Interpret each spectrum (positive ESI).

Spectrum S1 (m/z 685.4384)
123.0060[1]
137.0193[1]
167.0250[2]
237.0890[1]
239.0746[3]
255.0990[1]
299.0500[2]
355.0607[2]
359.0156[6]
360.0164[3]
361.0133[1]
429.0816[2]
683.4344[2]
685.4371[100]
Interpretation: Ion formula probably C42H63NaO4P+. This ion alone may not settle the call. Retention 439 s.

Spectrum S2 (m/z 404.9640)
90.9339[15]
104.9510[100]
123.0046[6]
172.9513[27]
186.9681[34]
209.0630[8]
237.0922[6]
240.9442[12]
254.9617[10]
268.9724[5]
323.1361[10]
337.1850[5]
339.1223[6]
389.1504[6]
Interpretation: Reads as inorganic or metal-containing ion. (p = 0.80). Retention 534 s.

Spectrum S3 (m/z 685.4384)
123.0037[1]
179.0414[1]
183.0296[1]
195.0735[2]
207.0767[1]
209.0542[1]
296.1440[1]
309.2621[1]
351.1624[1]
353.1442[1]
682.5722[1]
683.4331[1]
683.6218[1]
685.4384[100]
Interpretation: Ion formula C42H63NaO4P+; adduct and structure open. This ion alone may not settle the call. Retention 435 s.

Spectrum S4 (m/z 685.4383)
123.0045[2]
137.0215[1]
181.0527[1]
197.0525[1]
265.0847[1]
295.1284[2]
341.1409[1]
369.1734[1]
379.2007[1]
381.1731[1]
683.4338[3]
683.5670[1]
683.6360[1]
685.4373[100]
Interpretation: Ion formula probably C42H63NaO4P+. This ion alone may not settle the call. Retention 510 s.

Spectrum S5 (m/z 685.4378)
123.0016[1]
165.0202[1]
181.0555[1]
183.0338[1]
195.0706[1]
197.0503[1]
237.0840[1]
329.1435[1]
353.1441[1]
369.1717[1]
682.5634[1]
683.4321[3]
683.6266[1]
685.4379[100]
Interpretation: Ion formula C42H63NaO4P+; adduct and structure open. This ion alone may not settle the call. Retention 473 s.

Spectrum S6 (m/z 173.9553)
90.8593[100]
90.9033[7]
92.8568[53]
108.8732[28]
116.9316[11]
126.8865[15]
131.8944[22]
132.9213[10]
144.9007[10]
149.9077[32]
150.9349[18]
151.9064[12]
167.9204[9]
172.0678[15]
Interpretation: Reads as inorganic or metal-containing ion. (p = 0.80). Retention 549 s.

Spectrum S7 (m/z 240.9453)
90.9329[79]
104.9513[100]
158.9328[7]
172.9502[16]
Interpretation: Reads as inorganic or metal-containing ion. (p = 0.80). Retention 529 s.

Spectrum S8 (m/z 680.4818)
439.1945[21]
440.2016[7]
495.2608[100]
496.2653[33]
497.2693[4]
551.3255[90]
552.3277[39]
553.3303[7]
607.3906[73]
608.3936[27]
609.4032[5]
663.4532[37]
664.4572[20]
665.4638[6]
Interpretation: Ion formula probably C42H67NO4P+. This ion alone may not settle the call. Retention 400 s.

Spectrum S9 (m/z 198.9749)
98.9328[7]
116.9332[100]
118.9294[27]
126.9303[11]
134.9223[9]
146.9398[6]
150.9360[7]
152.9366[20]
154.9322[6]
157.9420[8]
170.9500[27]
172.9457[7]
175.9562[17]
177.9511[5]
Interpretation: Reads as inorganic or metal-containing ion. (p = 0.80). Retention 538 s.

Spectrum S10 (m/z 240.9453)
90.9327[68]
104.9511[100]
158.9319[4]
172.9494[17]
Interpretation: Reads as inorganic or metal-containing ion. (p = 0.80). Retention 526 s.

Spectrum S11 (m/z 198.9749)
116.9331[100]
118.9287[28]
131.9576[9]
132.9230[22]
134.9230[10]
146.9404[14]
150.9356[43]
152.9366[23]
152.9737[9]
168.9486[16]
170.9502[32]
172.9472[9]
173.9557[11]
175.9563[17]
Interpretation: Reads as inorganic or metal-containing ion. (p = 0.80). Retention 542 s.

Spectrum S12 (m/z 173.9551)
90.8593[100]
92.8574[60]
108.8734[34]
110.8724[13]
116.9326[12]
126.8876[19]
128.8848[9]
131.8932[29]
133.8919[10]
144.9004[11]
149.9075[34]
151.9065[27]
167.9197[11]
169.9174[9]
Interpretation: Reads as inorganic or metal-containing ion. (p = 0.80). Retention 545 s.

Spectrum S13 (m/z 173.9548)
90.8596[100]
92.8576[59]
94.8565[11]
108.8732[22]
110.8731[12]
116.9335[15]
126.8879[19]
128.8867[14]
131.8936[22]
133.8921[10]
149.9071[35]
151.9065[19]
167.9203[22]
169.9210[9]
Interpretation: Reads as inorganic or metal-containing ion. (p = 0.80). Retention 544 s.

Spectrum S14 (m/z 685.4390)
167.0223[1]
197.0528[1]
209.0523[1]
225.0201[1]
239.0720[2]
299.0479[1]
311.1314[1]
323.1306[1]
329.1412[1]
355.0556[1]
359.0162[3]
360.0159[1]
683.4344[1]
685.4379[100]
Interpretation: Ion formula C42H63NaO4P+; adduct and structure open. This ion alone may not settle the call. Retention 437 s.

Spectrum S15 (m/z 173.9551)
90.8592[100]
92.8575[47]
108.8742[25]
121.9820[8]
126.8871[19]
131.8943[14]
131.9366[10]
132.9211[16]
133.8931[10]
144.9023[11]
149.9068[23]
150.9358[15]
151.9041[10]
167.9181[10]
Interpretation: Reads as inorganic or metal-containing ion. (p = 0.80). Retention 551 s.

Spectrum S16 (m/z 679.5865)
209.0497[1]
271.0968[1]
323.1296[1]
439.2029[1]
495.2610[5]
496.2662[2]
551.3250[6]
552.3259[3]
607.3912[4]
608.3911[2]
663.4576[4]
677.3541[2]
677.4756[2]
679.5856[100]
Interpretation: No confident formula. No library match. Retention 417 s.

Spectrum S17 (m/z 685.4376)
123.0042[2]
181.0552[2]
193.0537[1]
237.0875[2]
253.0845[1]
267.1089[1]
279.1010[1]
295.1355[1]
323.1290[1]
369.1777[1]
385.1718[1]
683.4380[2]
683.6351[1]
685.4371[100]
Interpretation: Ion formula C42H63NaO4P+; adduct and structure open. This ion alone may not settle the call. Retention 508 s.

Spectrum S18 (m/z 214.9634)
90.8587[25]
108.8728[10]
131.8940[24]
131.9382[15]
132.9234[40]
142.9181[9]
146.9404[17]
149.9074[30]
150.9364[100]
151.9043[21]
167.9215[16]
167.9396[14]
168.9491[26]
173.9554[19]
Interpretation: Reads as inorganic or metal-containing ion. (p = 0.80). Retention 553 s.

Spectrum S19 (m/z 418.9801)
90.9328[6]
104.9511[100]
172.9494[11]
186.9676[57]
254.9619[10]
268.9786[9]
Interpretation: Reads as inorganic or metal-containing ion. (p = 0.80). Retention 526 s.

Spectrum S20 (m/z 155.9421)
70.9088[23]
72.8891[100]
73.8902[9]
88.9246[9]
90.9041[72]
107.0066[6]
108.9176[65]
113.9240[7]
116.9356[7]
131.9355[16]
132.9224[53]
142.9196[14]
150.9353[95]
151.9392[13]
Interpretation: Reads as inorganic or metal-containing ion. (p = 0.80). Retention 551 s.

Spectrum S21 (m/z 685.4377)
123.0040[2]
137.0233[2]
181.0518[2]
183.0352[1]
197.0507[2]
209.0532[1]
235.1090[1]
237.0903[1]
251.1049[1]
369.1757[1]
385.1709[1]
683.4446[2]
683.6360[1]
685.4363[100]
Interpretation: Ion formula probably C42H63NaO4P+. This ion alone may not settle the call. Retention 515 s.

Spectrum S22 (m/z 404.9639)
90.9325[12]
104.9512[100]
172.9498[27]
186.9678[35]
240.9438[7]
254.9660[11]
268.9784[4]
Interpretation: Reads as inorganic or metal-containing ion. (p = 0.80). Retention 533 s.

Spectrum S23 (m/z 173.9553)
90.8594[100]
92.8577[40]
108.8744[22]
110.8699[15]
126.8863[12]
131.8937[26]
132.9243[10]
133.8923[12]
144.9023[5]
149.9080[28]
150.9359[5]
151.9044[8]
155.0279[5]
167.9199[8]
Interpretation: Reads as inorganic or metal-containing ion. (p = 0.80). Retention 547 s.

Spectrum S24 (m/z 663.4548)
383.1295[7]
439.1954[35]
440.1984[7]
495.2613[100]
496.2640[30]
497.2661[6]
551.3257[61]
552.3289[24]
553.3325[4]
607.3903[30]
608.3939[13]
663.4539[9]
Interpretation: Ion formula C42H64O4P+; adduct and structure open. This scan alone may not settle the call. Retention 400 s.

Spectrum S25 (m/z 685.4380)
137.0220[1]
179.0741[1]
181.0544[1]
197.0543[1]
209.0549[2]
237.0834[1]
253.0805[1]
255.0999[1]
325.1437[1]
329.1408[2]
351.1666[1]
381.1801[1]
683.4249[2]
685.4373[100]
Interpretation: Ion formula C42H63NaO4P+; adduct and structure open. This ion alone may not settle the call. Retention 474 s.

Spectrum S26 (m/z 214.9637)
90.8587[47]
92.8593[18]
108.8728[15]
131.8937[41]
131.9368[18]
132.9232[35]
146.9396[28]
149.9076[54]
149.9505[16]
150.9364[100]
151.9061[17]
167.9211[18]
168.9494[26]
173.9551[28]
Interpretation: Reads as inorganic or metal-containing ion. (p = 0.80). Retention 550 s.

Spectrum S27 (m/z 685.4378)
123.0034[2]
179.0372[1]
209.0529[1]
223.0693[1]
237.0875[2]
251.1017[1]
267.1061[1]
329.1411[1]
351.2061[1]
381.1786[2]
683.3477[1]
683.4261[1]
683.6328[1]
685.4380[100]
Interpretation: Ion formula C42H63NaO4P+; adduct and structure open. This ion alone may not settle the call. Retention 512 s.

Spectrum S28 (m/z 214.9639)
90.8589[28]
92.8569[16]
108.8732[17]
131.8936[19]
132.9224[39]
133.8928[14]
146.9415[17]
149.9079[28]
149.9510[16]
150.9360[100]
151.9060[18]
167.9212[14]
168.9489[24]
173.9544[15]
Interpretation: Reads as inorganic or metal-containing ion. (p = 0.80). Retention 552 s.

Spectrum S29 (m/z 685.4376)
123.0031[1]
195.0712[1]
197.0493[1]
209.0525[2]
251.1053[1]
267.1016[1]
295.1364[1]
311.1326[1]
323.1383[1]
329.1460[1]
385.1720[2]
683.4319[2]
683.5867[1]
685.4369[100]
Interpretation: Ion formula C42H63NaO4P+; adduct and structure open. This ion alone may not settle the call. Retention 476 s.

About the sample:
Organism or sample type: Pseudo-nitzschia multistriata
Instrument: impact HD
Study design: and exo-metabolomes of different Pseudo-nitzschia multistriata diatom strains were profiled by LC-MS/MS. Cell pellets (endometabolome) and culture medium extracts (exometabolome) from many strains were analysed, together with medium blanks and QC runs.
Preparation in this study: Cells dried and extracted with methanol; supernatants extracted by C18 solid phase extraction and eluted with methanol. UPLC Kinetex C18 column, Bruker Maxis Impact Q-TOF, ESI positive mode.
Sample: extract: methanol; C18 solid phase extraction; material: culture supernatant (exometabolome)
Data set: Pseudo-nitzschia multistriata
Accession: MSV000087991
